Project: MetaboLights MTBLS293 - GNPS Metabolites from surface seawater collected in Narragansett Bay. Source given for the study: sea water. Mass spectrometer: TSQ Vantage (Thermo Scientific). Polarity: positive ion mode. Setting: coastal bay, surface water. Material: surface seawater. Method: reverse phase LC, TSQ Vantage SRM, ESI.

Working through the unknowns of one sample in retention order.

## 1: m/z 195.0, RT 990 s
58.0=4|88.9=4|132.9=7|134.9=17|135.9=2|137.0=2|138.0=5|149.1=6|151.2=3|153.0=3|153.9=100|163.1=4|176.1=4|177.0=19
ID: Reads as inorganic or metal-containing ion. Estimated probability 0.65.

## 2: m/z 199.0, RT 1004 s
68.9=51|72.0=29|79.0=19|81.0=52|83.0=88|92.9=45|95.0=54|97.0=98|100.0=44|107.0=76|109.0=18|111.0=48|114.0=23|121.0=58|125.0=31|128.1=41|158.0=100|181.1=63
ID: Reads as inorganic or metal-containing ion. Estimated probability 0.65.

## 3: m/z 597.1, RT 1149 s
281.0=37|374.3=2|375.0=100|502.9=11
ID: Reads as inorganic or metal-containing ion. Estimated probability 0.65.

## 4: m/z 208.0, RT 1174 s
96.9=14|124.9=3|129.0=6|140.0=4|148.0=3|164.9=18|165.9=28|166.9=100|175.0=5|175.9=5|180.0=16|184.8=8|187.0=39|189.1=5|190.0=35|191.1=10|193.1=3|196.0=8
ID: Reads as inorganic or metal-containing ion. Estimated probability 0.65.
